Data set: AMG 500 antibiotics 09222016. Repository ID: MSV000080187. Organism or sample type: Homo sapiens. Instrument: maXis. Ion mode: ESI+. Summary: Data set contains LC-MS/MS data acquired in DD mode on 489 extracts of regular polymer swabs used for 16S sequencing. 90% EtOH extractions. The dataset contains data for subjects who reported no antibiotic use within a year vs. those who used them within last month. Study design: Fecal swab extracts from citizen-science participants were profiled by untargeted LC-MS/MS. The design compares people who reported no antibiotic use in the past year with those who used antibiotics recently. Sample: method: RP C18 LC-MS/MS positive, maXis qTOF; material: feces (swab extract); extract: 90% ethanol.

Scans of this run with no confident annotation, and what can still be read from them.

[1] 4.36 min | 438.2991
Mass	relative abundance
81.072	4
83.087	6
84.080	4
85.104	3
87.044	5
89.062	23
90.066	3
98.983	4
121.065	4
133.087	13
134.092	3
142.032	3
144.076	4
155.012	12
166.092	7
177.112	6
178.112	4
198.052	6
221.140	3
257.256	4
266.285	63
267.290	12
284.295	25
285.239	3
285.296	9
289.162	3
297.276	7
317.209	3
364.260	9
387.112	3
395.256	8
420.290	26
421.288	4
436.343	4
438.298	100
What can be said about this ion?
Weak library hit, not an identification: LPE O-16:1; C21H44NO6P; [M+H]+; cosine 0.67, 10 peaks. Candidate ion formulas, none certain: C21H45NO6P+ 0.89. The first would be C21H44NO6P as [M+H]+. Under C21H45NO6P+: peaks explained: 420.290 C21H43NO5P+, 395.256 C19H40O6P+, 284.295 C18H38NO+, 266.285 C18H36N+, 155.012 C3H8O5P+, 121.065 C8H9O+, 87.044 C4H7O2+. Neutral losses: H2O to 420.290.

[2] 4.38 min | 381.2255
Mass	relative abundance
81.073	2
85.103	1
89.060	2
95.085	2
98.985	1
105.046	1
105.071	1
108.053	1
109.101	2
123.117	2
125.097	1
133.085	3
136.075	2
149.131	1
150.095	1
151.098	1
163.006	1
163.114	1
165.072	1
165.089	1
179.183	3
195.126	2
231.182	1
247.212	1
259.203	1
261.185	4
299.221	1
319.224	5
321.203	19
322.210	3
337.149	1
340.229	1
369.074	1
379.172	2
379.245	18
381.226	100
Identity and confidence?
Ion formula probably C19H34NaO6+.

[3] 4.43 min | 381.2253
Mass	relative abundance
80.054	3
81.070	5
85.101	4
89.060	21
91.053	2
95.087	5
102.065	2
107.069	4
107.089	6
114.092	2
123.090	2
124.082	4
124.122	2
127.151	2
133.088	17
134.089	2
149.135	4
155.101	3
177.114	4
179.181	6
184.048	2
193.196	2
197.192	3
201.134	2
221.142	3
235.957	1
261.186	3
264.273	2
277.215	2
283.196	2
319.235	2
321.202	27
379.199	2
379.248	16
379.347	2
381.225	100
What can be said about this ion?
Ion formula probably C19H34NaO6+. A better scan would help confirm this.

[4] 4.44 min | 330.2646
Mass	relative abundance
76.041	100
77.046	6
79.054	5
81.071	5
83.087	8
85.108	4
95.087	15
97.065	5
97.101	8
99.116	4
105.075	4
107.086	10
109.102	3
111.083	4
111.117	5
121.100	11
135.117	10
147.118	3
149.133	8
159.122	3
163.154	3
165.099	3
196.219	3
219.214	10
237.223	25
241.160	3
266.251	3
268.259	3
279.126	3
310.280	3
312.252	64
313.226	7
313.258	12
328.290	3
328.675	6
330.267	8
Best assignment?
Tentatively 3-hydroxyhexadecanoyl glycine, CCCCCCCCCCCCCC(O)CC(=O)NCC(=O)O or a related isomer (C18H35NO4, [M+H]+). A better scan would help confirm this.
Possible structures for C18H35NO4 [M+H]+ (probability): 3-hydroxyhexadecanoyl glycine, CCCCCCCCCCCCCC(O)CC(=O)NCC(=O)O 19% | none of these 81%
Assigned peaks: 76.041 C2H6NO2+ | 79.054 C6H7+ | 81.071 C6H9+ | 83.087 C6H11+ | 97.065 C6H9O+ | 107.086 C8H11+ | 111.117 C8H15+ | 135.117 C10H15+ | 149.133 C11H17+ | 237.223 C16H29O+ (loss of C2H7NO3) | 330.267 C18H36NO4+ (precursor)

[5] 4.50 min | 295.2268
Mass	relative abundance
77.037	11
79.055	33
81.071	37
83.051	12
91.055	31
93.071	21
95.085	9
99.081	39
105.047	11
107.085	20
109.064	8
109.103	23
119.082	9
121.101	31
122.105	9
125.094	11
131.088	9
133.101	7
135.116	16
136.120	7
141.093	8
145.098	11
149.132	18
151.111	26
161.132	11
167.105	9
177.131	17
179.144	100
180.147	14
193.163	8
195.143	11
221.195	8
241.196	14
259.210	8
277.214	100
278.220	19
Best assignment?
Ion formula C18H31O3+; adduct and structure open. A better scan would help confirm this.
Assigned peaks: 79.055 C6H7+ | 81.071 C6H9+ | 91.055 C7H7+ | 93.071 C7H9+ | 99.081 C6H11O+ | 107.085 C8H11+ | 121.101 C9H13+ | 141.093 C8H13O2+ | 179.144 C12H19O+ | 241.196 C18H25+ (loss of 3 H2O)

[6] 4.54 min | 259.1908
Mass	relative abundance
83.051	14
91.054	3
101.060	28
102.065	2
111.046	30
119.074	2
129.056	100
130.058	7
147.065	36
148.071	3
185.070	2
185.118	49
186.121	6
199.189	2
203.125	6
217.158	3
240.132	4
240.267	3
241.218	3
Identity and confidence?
C14H27O4+; most likely C14H26O4 as [M+H]+. No structure assigned. A better scan would help confirm this.
Possible structures for C14H26O4 [M+H]+ (probability): Diisobutyl adipate, CC(C)COC(=O)CCCCC(=O)OCC(C)C 27% | dibutyladipate, CCCCOC(=O)CCCCC(=O)OCCCC 7% | Mono(2-ethylhexyl) adipate, CCCCC(CC)COC(=O)CCCCC(=O)O 4% | none of these 62%
Assigned peaks: 101.060 C5H9O2+ | 111.046 C6H7O2+ | 129.056 C6H9O3+ | 185.118 C10H17O3+ (loss of C4H10O)

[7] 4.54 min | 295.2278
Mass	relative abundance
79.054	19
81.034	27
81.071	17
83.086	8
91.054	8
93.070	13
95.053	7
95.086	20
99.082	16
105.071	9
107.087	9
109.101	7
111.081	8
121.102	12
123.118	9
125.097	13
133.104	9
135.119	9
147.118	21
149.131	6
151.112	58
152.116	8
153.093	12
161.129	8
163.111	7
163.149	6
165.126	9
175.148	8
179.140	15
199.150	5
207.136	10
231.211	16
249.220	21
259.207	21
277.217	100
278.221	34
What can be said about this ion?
Probably FA 18:3;O, C18H30O3, as [M+H]+.
Assigned peaks: 79.054 C6H7+ | 81.034 C5H5O+ | 83.086 C6H11+ | 91.054 C7H7+ | 93.070 C7H9+ | 95.086 C7H11+ | 99.082 C6H11O+ | 105.071 C8H9+ | 107.087 C8H11+ | 111.081 C7H11O+ | 121.102 C9H13+ | 123.118 C9H15+ | 125.097 C8H13O+ | 147.118 C11H15+ | 151.112 C10H15O+ | 153.093 C9H13O2+ | 163.149 C12H19+ | 259.207 C18H27O+ (loss of 2 H2O) | 277.217 C18H29O2+ (loss of H2O)

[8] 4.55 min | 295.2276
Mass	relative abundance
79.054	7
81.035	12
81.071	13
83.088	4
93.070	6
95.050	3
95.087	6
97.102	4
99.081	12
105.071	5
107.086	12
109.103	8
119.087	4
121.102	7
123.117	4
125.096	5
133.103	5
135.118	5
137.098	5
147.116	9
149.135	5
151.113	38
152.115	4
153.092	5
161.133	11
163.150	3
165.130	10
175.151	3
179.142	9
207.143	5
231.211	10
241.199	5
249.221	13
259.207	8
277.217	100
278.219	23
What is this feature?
Probably FA 18:3;O, C18H30O3, as [M+H]+.
Assigned peaks: 79.054 C6H7+ | 81.035 C5H5O+ | 81.071 C6H9+ | 93.070 C7H9+ | 97.102 C7H13+ | 99.081 C6H11O+ | 105.071 C8H9+ | 107.086 C8H11+ | 109.103 C8H13+ | 121.102 C9H13+ | 123.117 C9H15+ | 125.096 C8H13O+ | 133.103 C10H13+ | 135.118 C10H15+ | 137.098 C9H13O+ | 151.113 C10H15O+ | 153.092 C9H13O2+ | 161.133 C12H17+ | 231.211 C17H27+ (loss of CH2O2 + H2O) | 259.207 C18H27O+ (loss of 2 H2O) | 277.217 C18H29O2+ (loss of H2O)

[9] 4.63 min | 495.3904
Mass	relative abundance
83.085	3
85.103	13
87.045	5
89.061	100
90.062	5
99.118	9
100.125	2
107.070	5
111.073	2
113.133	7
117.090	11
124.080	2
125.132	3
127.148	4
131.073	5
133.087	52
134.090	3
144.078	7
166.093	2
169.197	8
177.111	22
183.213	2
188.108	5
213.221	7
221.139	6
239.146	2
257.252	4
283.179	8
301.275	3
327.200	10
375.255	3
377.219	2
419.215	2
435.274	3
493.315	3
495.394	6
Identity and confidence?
C26H55O8+; most likely C26H54O8 as [M+H]+. No structure assigned. A better scan would help confirm this.
Possible structures for C26H54O8 [M+H]+ (probability): Dodecylheptaglycol, CCCCCCCCCCCCOCCOCCOCCOCCOCCOCCOCCO 23% | none of these 77%
Assigned peaks: 87.045 C4H7O2+ | 89.061 C4H9O2+ | 99.118 C7H15+ | 107.070 C4H11O3+ | 113.133 C8H17+ | 133.087 C6H13O3+ | 169.197 C12H25+ | 221.139 C10H21O5+ | 495.394 C26H55O8+ (precursor)

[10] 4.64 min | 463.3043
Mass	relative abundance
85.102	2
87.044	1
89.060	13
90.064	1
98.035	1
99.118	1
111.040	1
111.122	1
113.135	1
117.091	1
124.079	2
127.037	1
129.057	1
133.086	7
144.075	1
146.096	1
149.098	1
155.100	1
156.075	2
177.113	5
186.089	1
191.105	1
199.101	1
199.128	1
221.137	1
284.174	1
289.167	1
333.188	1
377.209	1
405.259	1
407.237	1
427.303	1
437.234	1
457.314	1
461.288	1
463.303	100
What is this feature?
C25H44NaO6+; most likely C25H44O6 as [M+Na]+. No structure assigned. This ion alone may not settle the call.
Assigned peaks: 85.102 C6H13+ | 87.044 C4H7O2+ | 99.118 C7H15+ | 117.091 C6H13O2+ | 127.037 C4H8NaO3+ | 149.098 C10H13O+ | 191.105 C10H16NaO2+ | 289.167 C14H25O6+ | 463.303 C25H44NaO6+ (precursor)

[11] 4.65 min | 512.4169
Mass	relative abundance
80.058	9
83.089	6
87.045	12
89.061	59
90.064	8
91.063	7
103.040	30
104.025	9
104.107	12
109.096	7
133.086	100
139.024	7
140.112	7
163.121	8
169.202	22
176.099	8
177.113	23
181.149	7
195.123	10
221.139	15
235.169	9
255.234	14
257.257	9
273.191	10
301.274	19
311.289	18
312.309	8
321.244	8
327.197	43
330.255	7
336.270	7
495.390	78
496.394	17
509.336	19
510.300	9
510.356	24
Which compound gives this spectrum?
C26H58NO8+; most likely C26H54O8 as [M+NH4]+. No structure assigned.
Possible structures for C26H54O8 [M+NH4]+ (probability): Dodecylheptaglycol, CCCCCCCCCCCCOCCOCCOCCOCCOCCOCCOCCO 39% | none of these 61%
Assigned peaks: 87.045 C4H7O2+ | 89.061 C4H9O2+ | 103.040 C4H7O3+ | 133.086 C6H13O3+ | 139.024 C3H7O6+ | 177.113 C8H17O4+ | 195.123 C8H19O5+ | 221.139 C10H21O5+ | 255.234 C16H31O2+ | 495.390 C26H55O8+ (loss of NH3)

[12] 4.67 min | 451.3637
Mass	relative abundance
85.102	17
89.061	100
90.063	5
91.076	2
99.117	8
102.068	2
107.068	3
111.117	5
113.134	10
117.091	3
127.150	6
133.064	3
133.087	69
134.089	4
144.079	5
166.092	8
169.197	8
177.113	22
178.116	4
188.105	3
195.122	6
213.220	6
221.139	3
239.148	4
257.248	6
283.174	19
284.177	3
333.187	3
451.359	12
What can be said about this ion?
Tentatively Hexaethylene glycol monododecyl ether, CCCCCCCCCCCCOCCOCCOCCOCCOCCOCCO or a related isomer (C24H50O7, [M+H]+).
Possible structures for C24H50O7 [M+H]+ (probability): Hexaethylene glycol monododecyl ether, CCCCCCCCCCCCOCCOCCOCCOCCOCCOCCO 55% | none of these 45%
Assigned peaks: 85.102 C6H13+ | 99.117 C7H15+ | 111.117 C8H15+ | 113.134 C8H17+ | 169.197 C12H25+ | 257.248 C16H33O2+

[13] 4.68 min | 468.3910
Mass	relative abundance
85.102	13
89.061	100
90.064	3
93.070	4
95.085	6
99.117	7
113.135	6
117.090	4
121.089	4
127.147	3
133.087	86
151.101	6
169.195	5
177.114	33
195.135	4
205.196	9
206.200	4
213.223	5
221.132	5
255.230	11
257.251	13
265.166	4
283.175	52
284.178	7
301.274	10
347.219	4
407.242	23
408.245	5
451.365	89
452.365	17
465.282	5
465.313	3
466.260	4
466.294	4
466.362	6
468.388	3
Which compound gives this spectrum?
Ion formula probably C24H54NO7+. A better scan would help confirm this.
Possible structures for C24H50O7 [M+NH4]+ (probability): Hexaethylene glycol monododecyl ether, CCCCCCCCCCCCOCCOCCOCCOCCOCCOCCO 24% | none of these 76%
Assigned peaks: 85.102 C6H13+ | 99.117 C7H15+ | 169.195 C12H25+ | 205.196 C15H25+ | 213.223 C14H29O+ | 451.365 C24H51O7+ (loss of NH3) | 468.388 C24H54NO7+ (precursor)

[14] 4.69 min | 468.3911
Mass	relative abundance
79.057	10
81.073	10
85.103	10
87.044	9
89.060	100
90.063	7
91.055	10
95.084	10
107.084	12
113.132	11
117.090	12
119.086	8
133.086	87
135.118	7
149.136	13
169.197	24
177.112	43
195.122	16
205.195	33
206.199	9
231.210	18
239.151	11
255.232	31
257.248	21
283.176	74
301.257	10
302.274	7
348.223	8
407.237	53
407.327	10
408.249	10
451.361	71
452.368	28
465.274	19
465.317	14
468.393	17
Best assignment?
Ion formula probably C24H54NO7+.
Possible structures for C24H50O7 [M+NH4]+ (probability): Hexaethylene glycol monododecyl ether, CCCCCCCCCCCCOCCOCCOCCOCCOCCOCCO 37% | none of these 63%
Assigned peaks: 87.044 C4H7O2+ | 91.055 C7H7+ | 119.086 C9H11+ | 135.118 C10H15+ | 239.151 C10H23O6+ | 255.232 C16H31O2+ | 257.248 C16H33O2+ | 283.176 C12H27O7+ | 468.393 C24H54NO7+ (precursor)

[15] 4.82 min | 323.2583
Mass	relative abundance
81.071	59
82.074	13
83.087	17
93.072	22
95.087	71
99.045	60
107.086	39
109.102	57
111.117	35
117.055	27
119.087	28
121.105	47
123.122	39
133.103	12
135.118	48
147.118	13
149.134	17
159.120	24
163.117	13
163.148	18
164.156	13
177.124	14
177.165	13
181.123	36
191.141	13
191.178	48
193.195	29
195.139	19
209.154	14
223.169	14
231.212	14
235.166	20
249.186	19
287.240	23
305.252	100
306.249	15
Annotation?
Ion formula C20H35O3+; adduct and structure open. A better scan would help confirm this.
Assigned peaks: 81.071 C6H9+ | 95.087 C7H11+ | 99.045 C5H7O2+ | 107.086 C8H11+ | 109.102 C8H13+ | 111.117 C8H15+ | 117.055 C5H9O3+ | 135.118 C10H15+ | 147.118 C11H15+ | 149.134 C11H17+ | 163.148 C12H19+ | 177.165 C13H21+ | 181.123 C11H17O2+ | 195.139 C12H19O2+ | 209.154 C13H21O2+ | 231.212 C17H27+ (loss of C3H8O3) | 249.186 C16H25O2+ (loss of C4H10O)
